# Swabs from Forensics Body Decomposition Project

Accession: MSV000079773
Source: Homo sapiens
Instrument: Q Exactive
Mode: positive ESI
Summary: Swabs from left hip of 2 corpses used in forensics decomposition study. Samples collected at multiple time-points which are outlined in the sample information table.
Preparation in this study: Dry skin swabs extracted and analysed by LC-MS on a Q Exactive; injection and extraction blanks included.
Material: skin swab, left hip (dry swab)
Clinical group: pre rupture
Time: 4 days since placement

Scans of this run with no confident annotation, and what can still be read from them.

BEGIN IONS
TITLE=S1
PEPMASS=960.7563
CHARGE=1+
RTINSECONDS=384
83.0869 5
85.1017 33 C6H13+
87.0446 13 C4H7O2+
89.0602 100 C4H9O2+
97.1016 6 C7H13+
99.1172 4 C7H15+
111.1171 4 C8H15+
117.0912 14 C6H13O2+
131.1067 16 C7H15O2+
133.0860 12
175.1330 4 C9H19O3+
177.1120 9
229.2158 8 C14H29O2+
257.2471 15 C16H33O2+
287.2577 6 C17H35O3+
311.2942 14 C20H39O2+
353.3413 6 C23H45O2+
447.3465 4
END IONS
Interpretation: Ion C50H106NO15+, likely [M+NH4]+ of C50H102O15; structure open. Class: Organooxygen compounds. Confidence 0.78.
Structure candidates for C50H102O15 [M+NH4]+, most likely first: 0.09 CCCCCCCCCCCCOCCOCCOCCOCCOCCOCCOCCOCCOCCOCCOCCOCCOCCOCCOCCCCCCCCCC (in silico); 0.03 CCCCCCCCCCCOCCOCCOCCOCCOCCOCCOCCOCCOCCOCCOCCOCCOCCOCCOCCCCCCCCCCC; 0.88 not listed

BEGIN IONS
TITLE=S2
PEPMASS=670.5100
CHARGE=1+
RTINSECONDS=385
85.1017 4
87.0446 7 C4H7O2+
89.0602 22 C4H9O2+
115.0756 3
117.0912 7 C6H13O2+
133.0859 13
175.1328 3
177.1121 4
283.2628 100 C18H35O2+
284.2662 24
311.2938 3
END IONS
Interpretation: Likely CCCCCCCCCCCCCCCC(=O)OCCOCCOCCOCCOCCOCCOCCOCCOCCO or a close isomer (C34H68O11, [M+NH4]+). Class: Fatty Acyls. Confidence 0.73.
Structure candidates for C34H68O11 [M+NH4]+, most likely first: 0.73 CCCCCCCCCCCCCCCC(=O)OCCOCCOCCOCCOCCOCCOCCOCCOCCO; 0.27 not listed

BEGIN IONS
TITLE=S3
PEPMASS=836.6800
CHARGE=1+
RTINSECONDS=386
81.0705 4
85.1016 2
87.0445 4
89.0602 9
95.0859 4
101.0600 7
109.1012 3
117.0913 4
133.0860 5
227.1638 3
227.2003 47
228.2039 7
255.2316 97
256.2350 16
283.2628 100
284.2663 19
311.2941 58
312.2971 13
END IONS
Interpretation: Low-mass fragments fit 101.0600 C5H9O2+, 89.0602 C4H9O2+.
